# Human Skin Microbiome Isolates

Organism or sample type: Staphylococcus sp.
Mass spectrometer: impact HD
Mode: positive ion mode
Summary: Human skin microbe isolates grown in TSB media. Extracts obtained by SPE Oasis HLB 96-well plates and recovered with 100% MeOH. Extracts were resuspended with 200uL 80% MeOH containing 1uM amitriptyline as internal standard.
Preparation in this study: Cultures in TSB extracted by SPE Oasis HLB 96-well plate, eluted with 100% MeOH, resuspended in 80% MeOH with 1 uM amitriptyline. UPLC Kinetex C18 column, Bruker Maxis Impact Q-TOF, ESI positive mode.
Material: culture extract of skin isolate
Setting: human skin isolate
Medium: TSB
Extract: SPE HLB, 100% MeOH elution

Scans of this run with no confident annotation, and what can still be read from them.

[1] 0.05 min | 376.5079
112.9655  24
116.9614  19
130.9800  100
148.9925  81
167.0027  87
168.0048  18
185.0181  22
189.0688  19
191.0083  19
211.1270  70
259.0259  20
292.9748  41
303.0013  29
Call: Reads as inorganic or metal-containing ion. A better scan would help confirm this. Confidence 0.78.

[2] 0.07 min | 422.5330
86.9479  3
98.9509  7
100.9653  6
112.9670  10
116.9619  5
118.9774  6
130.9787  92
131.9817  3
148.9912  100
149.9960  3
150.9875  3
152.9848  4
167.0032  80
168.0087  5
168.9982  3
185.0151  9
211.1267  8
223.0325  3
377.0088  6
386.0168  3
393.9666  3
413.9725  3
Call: Reads as inorganic or metal-containing ion. Confidence 0.80.

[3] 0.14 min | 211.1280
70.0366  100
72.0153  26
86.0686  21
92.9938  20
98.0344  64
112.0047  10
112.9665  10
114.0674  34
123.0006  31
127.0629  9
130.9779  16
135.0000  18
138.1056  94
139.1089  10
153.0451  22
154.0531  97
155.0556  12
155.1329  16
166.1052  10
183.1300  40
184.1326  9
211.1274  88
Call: Precursor loses CH3NO to 166.1052. Low-mass fragments fit 98.0344 C3H4N3O+.

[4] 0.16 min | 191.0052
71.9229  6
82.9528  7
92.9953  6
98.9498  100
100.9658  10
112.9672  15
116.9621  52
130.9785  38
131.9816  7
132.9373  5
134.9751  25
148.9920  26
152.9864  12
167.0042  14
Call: Reads as inorganic or metal-containing ion. Confidence 0.80.

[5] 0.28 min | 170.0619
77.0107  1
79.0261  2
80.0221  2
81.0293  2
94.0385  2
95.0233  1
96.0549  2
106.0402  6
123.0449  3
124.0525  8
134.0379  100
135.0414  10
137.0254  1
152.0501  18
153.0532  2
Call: Precursor loses H2O to 152.0501.

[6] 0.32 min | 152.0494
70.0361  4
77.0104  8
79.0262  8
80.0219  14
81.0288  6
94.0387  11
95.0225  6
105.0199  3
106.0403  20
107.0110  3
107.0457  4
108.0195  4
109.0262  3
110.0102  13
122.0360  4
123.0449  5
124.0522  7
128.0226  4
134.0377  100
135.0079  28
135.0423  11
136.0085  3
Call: Precursor loses H2O to 134.0377.

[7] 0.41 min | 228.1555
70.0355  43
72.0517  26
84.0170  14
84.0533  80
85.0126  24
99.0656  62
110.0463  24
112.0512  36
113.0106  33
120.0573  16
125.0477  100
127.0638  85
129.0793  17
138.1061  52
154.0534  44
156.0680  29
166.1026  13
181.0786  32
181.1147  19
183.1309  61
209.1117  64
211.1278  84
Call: Precursor loses NH3 to 211.1278.

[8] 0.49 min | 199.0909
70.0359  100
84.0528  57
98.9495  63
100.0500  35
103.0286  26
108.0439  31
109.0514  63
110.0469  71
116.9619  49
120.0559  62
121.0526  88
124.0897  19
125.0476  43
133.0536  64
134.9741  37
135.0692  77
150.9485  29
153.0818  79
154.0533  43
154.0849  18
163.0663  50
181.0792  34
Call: Precursor loses H2O to 181.0792.
